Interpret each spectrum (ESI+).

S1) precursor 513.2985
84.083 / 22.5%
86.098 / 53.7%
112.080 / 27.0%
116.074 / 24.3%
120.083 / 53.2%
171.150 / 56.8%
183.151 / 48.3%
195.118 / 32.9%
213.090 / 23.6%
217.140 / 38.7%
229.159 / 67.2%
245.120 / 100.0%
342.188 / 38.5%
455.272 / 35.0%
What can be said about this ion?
Small ions: 86.098 C5H12N+, 84.083 C5H10N+. tR 236 s.

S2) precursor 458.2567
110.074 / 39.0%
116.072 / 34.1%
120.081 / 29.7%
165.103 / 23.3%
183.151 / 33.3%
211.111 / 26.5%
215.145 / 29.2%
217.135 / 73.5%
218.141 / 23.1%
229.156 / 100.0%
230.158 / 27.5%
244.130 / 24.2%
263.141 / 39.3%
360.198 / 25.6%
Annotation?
Small ions: 116.072 C5H10NO2+. tR 218 s.

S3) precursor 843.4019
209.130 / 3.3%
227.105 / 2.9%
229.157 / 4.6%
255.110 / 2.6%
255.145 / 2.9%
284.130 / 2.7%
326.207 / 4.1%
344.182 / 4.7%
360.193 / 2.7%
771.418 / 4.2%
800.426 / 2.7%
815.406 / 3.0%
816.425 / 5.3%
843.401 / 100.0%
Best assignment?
Likely formula C41H56N8O10 ([M+Na]+, ion C41H56N8NaO10+). This ion alone may not settle the call. tR 272 s.
Peaks:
  843.401 C41H56N8NaO10+ precursor
  815.406 C40H56N8NaO9+ loss of CO

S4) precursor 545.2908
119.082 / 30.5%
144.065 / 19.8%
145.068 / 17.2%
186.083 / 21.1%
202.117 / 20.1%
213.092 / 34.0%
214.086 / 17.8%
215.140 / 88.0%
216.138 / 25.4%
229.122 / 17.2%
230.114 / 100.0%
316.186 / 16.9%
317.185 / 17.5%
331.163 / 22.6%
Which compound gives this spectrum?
Likely formula C23H40N6O9 ([M+H]+, ion C23H41N6O9+). A better scan would help confirm this. tR 127 s.
Possible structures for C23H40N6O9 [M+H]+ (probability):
  CC(C)C(NC(=O)C1CCCN1C(=O)C(NC(=O)C(CCC(N)=O)NC(=O)C(N)C(C)O)C(C)O)C(=O)O (in silico), p=19%
  something else, p=81%
Peaks:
  331.163 C13H23N4O6+
  230.114 C9H16N3O4+
  216.138 C14H18NO+
  215.140 C10H19N2O3+
  214.086 C13H12NO2+
  144.065 C6H10NO3+
  119.082 C4H11N2O2+

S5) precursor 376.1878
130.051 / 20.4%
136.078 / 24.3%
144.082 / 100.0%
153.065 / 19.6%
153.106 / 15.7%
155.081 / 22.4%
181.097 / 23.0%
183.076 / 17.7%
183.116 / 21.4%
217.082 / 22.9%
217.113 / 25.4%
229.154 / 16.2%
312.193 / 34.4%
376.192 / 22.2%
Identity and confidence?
[M+H]+ of C19H25N3O5; a weak lead is Pro-Tyr-Pro, O=C(NC(Cc1ccc(O)cc1)C(=O)N1CCCC1C(=O)O)C1CCCN1 or something close to it. A better scan would help confirm this. tR 129 s.
Possible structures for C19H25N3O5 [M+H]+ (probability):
  Pro-Tyr-Pro, O=C(NC(Cc1ccc(O)cc1)C(=O)N1CCCC1C(=O)O)C1CCCN1, p=55%
  Tyr-Pro-Pro, NC(Cc1ccc(O)cc1)C(=O)N1CCCC1C(=O)N1CCCC1C(=O)O, p=6%
  something else, p=39%
Peaks:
  229.154 C11H21N2O3+
  217.082 C8H13N2O5+
  183.116 C14H15+
  183.076 C8H11N2O3+
  181.097 C9H13N2O2+
  155.081 C7H11N2O2+
  153.065 C7H9N2O2+
  144.082 C10H10N+
  130.051 C5H8NO3+

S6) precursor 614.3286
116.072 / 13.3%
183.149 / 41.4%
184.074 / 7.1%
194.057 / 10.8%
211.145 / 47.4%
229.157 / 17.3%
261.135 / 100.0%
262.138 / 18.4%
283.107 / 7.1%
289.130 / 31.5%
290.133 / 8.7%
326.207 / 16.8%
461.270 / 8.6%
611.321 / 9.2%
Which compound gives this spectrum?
Tentative composition C30H44N7O7+. tR 270 s.
Peaks:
  211.145 C11H19N2O2+
  194.057 C8H8N3O3+
  183.149 C10H19N2O+
  116.072 C5H10NO2+

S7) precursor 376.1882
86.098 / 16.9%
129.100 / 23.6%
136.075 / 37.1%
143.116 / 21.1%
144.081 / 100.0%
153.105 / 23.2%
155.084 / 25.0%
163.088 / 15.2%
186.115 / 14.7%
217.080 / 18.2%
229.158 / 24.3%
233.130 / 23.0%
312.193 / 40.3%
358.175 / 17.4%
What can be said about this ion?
[M+H]+ of C19H25N3O5; a weak lead is Pro-Tyr-Pro, O=C(NC(Cc1ccc(O)cc1)C(=O)N1CCCC1C(=O)O)C1CCCN1 or something close to it. A better scan would help confirm this. tR 131 s.
Possible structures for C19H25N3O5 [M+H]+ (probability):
  Pro-Tyr-Pro, O=C(NC(Cc1ccc(O)cc1)C(=O)N1CCCC1C(=O)O)C1CCCN1, p=53%
  Tyr-Pro-Pro, NC(Cc1ccc(O)cc1)C(=O)N1CCCC1C(=O)N1CCCC1C(=O)O, p=6%
  something else, p=41%
Peaks:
  358.175 C19H24N3O4+ loss of H2O
  233.130 C13H17N2O2+
  229.158 C16H21O+
  217.080 C8H13N2O5+
  163.088 C9H11N2O+
  144.081 C10H10N+
  136.075 C8H10NO+
  86.098 C5H12N+

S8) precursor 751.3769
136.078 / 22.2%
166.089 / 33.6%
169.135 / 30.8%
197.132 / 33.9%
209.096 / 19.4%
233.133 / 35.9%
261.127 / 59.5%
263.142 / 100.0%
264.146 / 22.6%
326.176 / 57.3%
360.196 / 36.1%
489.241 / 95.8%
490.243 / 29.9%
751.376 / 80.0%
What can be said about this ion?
[M+H]+ of C38H50N6O10; probably CC(C)C(NC(=O)C1CCCN1C(=O)C(N)Cc1ccc(O)cc1)C(=O)NC(CCC(=O)O)C(=O)N1CCCC1C(=O)NC(Cc1ccccc1)C(=O)O or a near isomer. tR 222 s.
Possible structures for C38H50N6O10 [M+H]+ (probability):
  CC(C)C(NC(=O)C1CCCN1C(=O)C(N)Cc1ccc(O)cc1)C(=O)NC(CCC(=O)O)C(=O)N1CCCC1C(=O)NC(Cc1ccccc1)C(=O)O, p=74%
  something else, p=26%
Peaks:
  326.176 C20H24NO3+
  261.127 C19H17O+
  233.133 C18H17+
  209.096 C15H13O+
  197.132 C15H17+
  169.135 C9H17N2O+
  136.078 C8H10NO+

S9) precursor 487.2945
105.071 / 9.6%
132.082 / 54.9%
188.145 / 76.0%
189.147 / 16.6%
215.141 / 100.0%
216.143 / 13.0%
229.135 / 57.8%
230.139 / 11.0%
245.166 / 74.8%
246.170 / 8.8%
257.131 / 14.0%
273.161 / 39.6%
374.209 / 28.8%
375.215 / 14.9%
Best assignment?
Likely formula C26H38N4O5 ([M+H]+, ion C26H39N4O5+). tR 256 s.
Peaks:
  273.161 C16H21N2O2+
  245.166 C15H21N2O+
  229.135 C14H17N2O+
  188.145 C13H18N+
  132.082 C9H10N+
  105.071 C8H9+

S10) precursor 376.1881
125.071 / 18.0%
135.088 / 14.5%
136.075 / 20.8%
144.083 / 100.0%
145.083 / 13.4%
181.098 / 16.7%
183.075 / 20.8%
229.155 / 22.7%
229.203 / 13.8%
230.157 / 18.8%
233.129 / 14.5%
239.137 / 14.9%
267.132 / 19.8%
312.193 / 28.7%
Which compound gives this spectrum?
[M+H]+ of C19H25N3O5; a weak lead is Pro-Tyr-Pro, O=C(NC(Cc1ccc(O)cc1)C(=O)N1CCCC1C(=O)O)C1CCCN1 or something close to it. A better scan would help confirm this. tR 128 s.
Possible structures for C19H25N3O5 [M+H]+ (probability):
  Pro-Tyr-Pro, O=C(NC(Cc1ccc(O)cc1)C(=O)N1CCCC1C(=O)O)C1CCCN1, p=53%
  Tyr-Pro-Pro, NC(Cc1ccc(O)cc1)C(=O)N1CCCC1C(=O)N1CCCC1C(=O)O, p=6%
  something else, p=41%
Peaks:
  267.132 C13H19N2O4+
  239.137 C12H19N2O3+
  233.129 C13H17N2O2+
  229.155 C11H21N2O3+
  183.075 C8H11N2O3+
  181.098 C9H13N2O2+
  144.083 C10H10N+
  136.075 C8H10NO+
  125.071 C6H9N2O+

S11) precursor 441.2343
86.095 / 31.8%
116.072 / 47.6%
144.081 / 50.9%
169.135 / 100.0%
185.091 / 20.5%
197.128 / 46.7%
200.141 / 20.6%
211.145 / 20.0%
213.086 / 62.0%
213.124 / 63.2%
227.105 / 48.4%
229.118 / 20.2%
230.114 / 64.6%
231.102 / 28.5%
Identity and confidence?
Likely formula C20H32N4O7 ([M+H]+, ion C20H33N4O7+). A better scan would help confirm this. tR 119 s.
Peaks:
  231.102 C14H15O3+
  230.114 C9H16N3O4+
  229.118 C10H17N2O4+
  213.124 C10H17N2O3+
  213.086 C9H13N2O4+
  211.145 C11H19N2O2+
  197.128 C10H17N2O2+
  185.091 C8H13N2O3+
  169.135 C9H17N2O+
  144.081 C10H10N+
  116.072 C5H10NO2+
  86.095 C5H12N+

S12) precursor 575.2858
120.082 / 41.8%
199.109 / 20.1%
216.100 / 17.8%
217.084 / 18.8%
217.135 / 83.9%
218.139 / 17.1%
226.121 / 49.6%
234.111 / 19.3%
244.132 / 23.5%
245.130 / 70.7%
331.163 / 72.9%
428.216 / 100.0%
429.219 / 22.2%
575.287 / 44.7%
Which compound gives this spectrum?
[M+H]+ of C27H38N6O8; probably NC(=O)CCC(NC(=O)C1CCCN1C(=O)C1CCCN1C(=O)C(N)Cc1ccccc1)C(=O)NC(CO)C(=O)O or a near isomer. Likely class: Polypeptides. tR 149 s.
Possible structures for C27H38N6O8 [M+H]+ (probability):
  NC(=O)CCC(NC(=O)C1CCCN1C(=O)C1CCCN1C(=O)C(N)Cc1ccccc1)C(=O)NC(CO)C(=O)O, p=75%
  something else, p=25%
Peaks:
  575.287 C27H39N6O8+ precursor
  217.135 C13H17N2O+
  199.109 C9H15N2O3+
  120.082 C8H10N+

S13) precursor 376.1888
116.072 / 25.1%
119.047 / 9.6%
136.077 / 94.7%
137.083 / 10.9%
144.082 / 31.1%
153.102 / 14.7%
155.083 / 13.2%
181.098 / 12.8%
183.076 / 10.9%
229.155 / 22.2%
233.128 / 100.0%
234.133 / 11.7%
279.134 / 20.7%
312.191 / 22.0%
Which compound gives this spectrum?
Tentative composition C19H26N3O5+. A better scan would help confirm this. tR 138 s.
Possible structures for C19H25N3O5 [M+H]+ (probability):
  Pro-Tyr-Pro, O=C(NC(Cc1ccc(O)cc1)C(=O)N1CCCC1C(=O)O)C1CCCN1, p=20%
  Tyr-Pro-Pro, NC(Cc1ccc(O)cc1)C(=O)N1CCCC1C(=O)N1CCCC1C(=O)O, p=3%
  something else, p=77%
Peaks:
  279.134 C14H19N2O4+ loss of C5H7NO
  233.128 C13H17N2O2+
  229.155 C11H21N2O3+
  183.076 C8H11N2O3+
  181.098 C9H13N2O2+
  155.083 C7H11N2O2+
  153.102 C8H13N2O+
  144.082 C10H10N+
  136.077 C8H10NO+
  119.047 C3H7N2O3+
  116.072 C5H10NO2+

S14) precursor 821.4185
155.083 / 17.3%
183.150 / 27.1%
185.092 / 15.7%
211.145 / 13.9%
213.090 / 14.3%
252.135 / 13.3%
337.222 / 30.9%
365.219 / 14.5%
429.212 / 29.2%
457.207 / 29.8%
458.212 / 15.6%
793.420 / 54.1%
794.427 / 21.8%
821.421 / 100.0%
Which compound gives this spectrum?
Likely formula C41H56N8O10 ([M+H]+, ion C41H57N8O10+). tR 271 s.
Peaks:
  821.421 C41H57N8O10+ precursor
  793.420 C40H57N8O9+ loss of CO
  252.135 C12H18N3O3+
  211.145 C11H19N2O2+
  185.092 C8H13N2O3+
  183.150 C10H19N2O+
  155.083 C7H11N2O2+

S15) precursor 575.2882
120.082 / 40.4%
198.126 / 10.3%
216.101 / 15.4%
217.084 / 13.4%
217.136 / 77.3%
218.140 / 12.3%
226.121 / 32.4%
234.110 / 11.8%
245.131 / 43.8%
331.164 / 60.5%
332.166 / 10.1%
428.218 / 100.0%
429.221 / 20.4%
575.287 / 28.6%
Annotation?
[M+H]+ of C27H38N6O8; probably NC(=O)CCC(NC(=O)C1CCCN1C(=O)C1CCCN1C(=O)C(N)Cc1ccccc1)C(=O)NC(CO)C(=O)O or a near isomer. tR 156 s.
Possible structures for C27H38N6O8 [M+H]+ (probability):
  NC(=O)CCC(NC(=O)C1CCCN1C(=O)C1CCCN1C(=O)C(N)Cc1ccccc1)C(=O)NC(CO)C(=O)O, p=76%
  something else, p=24%
Peaks:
  575.287 C27H39N6O8+ precursor
  217.136 C13H17N2O+
  216.101 C13H14NO2+
  120.082 C8H10N+

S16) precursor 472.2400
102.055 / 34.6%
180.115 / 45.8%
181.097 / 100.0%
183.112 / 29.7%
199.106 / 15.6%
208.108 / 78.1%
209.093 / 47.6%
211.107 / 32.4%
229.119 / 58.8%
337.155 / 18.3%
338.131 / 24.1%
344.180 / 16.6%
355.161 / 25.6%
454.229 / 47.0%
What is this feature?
Tentative composition C20H34N5O8+. tR 133 s.
Possible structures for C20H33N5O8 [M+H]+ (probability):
  CC(C)C(NC(=O)C(CCC(=O)O)NC(=O)C1CCCN1C(=O)C(N)CCC(N)=O)C(=O)O (in silico), p=13%
  CC(C)C(NC(=O)C(CCC(=O)O)NC(=O)C(CCC(N)=O)NC(=O)C1CCCN1)C(=O)O (in silico), p=3%
  something else, p=84%
Peaks:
  454.229 C20H32N5O7+ loss of H2O
  355.161 C15H23N4O6+
  229.119 C10H17N2O4+
  209.093 C10H13N2O3+
  208.108 C10H14N3O2+
  183.112 C9H15N2O2+
  181.097 C9H13N2O2+
  102.055 C4H8NO2+

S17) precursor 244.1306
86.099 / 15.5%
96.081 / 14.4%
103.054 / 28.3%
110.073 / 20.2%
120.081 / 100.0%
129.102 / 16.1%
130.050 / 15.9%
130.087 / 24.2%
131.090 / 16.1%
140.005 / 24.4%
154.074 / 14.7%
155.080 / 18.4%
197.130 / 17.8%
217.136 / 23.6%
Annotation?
Small ions: 96.081 C6H10N+. tR 137 s.

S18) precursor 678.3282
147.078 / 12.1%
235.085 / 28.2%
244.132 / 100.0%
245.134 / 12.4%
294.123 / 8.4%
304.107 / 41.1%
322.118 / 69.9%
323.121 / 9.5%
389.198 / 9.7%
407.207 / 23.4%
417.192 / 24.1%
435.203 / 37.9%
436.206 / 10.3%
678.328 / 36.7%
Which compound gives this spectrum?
Tentative composition C29H44N9O10+. tR 155 s.
Peaks:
  678.328 C29H44N9O10+ precursor
  147.078 C5H11N2O3+

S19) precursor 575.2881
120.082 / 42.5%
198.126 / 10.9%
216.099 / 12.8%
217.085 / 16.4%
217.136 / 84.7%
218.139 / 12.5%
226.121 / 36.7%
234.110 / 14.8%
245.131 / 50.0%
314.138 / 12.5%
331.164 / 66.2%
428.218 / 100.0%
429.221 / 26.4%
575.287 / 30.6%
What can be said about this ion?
[M+H]+ of C27H38N6O8; probably NC(=O)CCC(NC(=O)C1CCCN1C(=O)C1CCCN1C(=O)C(N)Cc1ccccc1)C(=O)NC(CO)C(=O)O or a near isomer. tR 158 s.
Possible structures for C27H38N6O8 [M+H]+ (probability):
  NC(=O)CCC(NC(=O)C1CCCN1C(=O)C1CCCN1C(=O)C(N)Cc1ccccc1)C(=O)NC(CO)C(=O)O, p=76%
  something else, p=24%
Peaks:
  575.287 C27H39N6O8+ precursor
  120.082 C8H10N+

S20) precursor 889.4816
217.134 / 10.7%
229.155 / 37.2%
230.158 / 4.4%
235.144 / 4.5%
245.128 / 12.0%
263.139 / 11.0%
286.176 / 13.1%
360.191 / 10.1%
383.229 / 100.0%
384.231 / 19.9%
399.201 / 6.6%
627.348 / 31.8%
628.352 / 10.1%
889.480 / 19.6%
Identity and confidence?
[M+H]+ of C46H64N8O10; a weak lead is CCC(C)C(NC(=O)C1CCCN1C(=O)CNC(=O)C1CCCN1C(=O)C(Cc1ccccc1)NC(=O)C1CCCN1C(=O)C(Cc1ccc(O)cc1)NC(=O)C(N)C(C)C)C(=O)O or something close to it. Likely class: Carboxylic acids and derivatives. tR 248 s.
Possible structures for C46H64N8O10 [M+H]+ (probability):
  CCC(C)C(NC(=O)C1CCCN1C(=O)CNC(=O)C1CCCN1C(=O)C(Cc1ccccc1)NC(=O)C1CCCN1C(=O)C(Cc1ccc(O)cc1)NC(=O)C(N)C(C)C)C(=O)O, p=38%
  something else, p=62%
Peaks:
  889.480 C46H65N8O10+ precursor
  217.134 C13H17N2O+

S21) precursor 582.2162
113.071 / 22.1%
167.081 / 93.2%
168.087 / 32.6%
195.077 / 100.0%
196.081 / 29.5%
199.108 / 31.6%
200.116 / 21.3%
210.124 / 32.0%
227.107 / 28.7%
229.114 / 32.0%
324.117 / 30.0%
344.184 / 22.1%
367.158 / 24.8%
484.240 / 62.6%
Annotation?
Tentative composition C32H32N5O4S+. tR 124 s.
Peaks:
  484.240 C28H30N5O3+ loss of C4H2OS
  229.114 C9H17N4OS+
  210.124 C10H16N3O2+
  199.108 C9H15N2O3+
  195.077 C9H11N2O3+
  168.087 C6H10N5O+
  167.081 C8H11N2O2+
  113.071 C5H9N2O+

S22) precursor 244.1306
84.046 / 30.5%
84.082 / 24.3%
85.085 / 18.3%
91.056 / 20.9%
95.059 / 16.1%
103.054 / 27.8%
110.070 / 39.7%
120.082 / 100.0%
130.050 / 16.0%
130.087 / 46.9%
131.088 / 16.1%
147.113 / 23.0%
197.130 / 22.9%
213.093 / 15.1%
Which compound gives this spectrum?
Small ions: 84.082 C5H10N+, 84.046 C4H6NO+. tR 139 s.

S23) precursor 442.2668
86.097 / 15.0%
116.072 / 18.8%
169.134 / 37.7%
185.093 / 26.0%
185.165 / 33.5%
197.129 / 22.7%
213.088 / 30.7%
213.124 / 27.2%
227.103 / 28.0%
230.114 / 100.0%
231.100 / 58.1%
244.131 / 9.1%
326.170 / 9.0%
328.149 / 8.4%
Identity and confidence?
Likely formula C20H35N5O6 ([M+H]+, ion C20H36N5O6+). A better scan would help confirm this. tR 138 s.
Peaks:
  328.149 C14H22N3O6+
  326.170 C15H24N3O5+
  244.131 C10H18N3O4+
  230.114 C9H16N3O4+
  227.103 C10H15N2O4+
  213.124 C10H17N2O3+
  213.088 C9H13N2O4+
  197.129 C10H17N2O2+
  185.165 C10H21N2O+
  185.093 C8H13N2O3+
  169.134 C9H17N2O+
  116.072 C5H10NO2+
  86.097 C5H12N+

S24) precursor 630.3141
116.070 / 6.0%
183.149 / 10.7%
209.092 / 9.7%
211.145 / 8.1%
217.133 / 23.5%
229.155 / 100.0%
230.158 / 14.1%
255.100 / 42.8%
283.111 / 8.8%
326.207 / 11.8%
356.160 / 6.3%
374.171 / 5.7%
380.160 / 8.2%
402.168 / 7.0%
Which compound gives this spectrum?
Likely formula C31H43N5O9 ([M+H]+, ion C31H44N5O9+). A better scan would help confirm this. tR 252 s.
Peaks:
  402.168 C20H24N3O6+
  229.155 C11H21N2O3+
  217.133 C13H17N2O+
  211.145 C11H19N2O2+
  209.092 C10H13N2O3+
  183.149 C10H19N2O+
  116.070 C5H10NO2+

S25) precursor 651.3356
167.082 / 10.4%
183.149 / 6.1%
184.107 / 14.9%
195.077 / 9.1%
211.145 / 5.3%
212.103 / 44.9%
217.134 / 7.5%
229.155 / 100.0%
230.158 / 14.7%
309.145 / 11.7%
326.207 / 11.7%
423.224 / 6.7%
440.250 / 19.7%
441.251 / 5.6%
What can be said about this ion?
Likely formula C30H46N6O10 ([M+H]+, ion C30H47N6O10+). A better scan would help confirm this. tR 242 s.
Peaks:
  229.155 C11H21N2O3+
  217.134 C13H17N2O+
  212.103 C9H14N3O3+
  211.145 C11H19N2O2+
  195.077 C9H11N2O3+
  184.107 C8H14N3O2+
  183.149 C10H19N2O+
  167.082 C8H11N2O2+

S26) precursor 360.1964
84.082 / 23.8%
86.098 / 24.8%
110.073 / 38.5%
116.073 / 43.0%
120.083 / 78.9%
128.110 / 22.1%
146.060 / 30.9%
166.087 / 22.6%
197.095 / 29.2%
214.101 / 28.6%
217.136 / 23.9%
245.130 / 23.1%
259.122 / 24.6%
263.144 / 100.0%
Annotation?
Tentative composition C24H26NO2+. Possibly formed in the source. tR 218 s.
Peaks:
  263.144 C19H19O+ loss of C5H7NO
  245.130 C19H17+
  197.095 C14H13O+
  166.087 C9H12NO2+
  146.060 C9H8NO+
  120.083 C8H10N+
  86.098 C5H12N+
  84.082 C5H10N+

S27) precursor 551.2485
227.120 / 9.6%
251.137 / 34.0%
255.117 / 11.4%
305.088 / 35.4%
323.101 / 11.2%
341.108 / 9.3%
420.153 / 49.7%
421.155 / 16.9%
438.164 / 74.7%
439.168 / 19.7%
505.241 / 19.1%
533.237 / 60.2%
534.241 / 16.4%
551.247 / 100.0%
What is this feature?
Likely formula C27H36N4O7 ([M+Na]+, ion C27H36N4NaO7+). A better scan would help confirm this. tR 269 s.
Peaks:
  551.247 C27H36N4NaO7+ precursor
  533.237 C27H34N4NaO6+ loss of H2O
  505.241 C26H34N4NaO5+ loss of CH2O2
  227.120 C14H15N2O+

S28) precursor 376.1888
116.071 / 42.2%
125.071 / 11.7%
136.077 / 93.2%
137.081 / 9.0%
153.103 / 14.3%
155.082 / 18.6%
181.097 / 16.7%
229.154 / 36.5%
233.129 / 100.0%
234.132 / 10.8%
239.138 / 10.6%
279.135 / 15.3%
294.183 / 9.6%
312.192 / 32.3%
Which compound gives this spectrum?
Likely formula C19H25N3O5 ([M+H]+, ion C19H26N3O5+). A better scan would help confirm this. tR 142 s.
Possible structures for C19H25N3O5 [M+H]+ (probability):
  Pro-Tyr-Pro, O=C(NC(Cc1ccc(O)cc1)C(=O)N1CCCC1C(=O)O)C1CCCN1, p=23%
  Tyr-Pro-Pro, NC(Cc1ccc(O)cc1)C(=O)N1CCCC1C(=O)N1CCCC1C(=O)O, p=3%
  something else, p=74%
Peaks:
  294.183 C15H24N3O3+ loss of C4H2O2
  279.135 C14H19N2O4+ loss of C5H7NO
  239.138 C12H19N2O3+
  233.129 C13H17N2O2+
  229.154 C11H21N2O3+
  181.097 C9H13N2O2+
  155.082 C7H11N2O2+
  153.103 C8H13N2O+
  136.077 C8H10NO+
  125.071 C6H9N2O+
  116.071 C5H10NO2+

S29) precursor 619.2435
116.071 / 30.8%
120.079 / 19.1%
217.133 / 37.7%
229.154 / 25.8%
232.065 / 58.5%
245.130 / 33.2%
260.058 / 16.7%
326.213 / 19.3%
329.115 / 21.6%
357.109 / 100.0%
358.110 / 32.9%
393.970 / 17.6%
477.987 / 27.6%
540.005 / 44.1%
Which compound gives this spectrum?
Likely formula C29H38N4O9S ([M+H]+, ion C29H39N4O9S+). tR 263 s.
Peaks:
  229.154 C11H21N2O3+
  217.133 C13H17N2O+
  120.079 C8H10N+
  116.071 C5H10NO2+

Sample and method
Source given for the study: environmental samples
Instrument: maXis
Preparation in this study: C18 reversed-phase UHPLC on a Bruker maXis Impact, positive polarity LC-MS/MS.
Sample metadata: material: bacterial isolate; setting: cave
Project: Cave Bacteria Metabolic Profiling
Keywords: Cave Bacteria
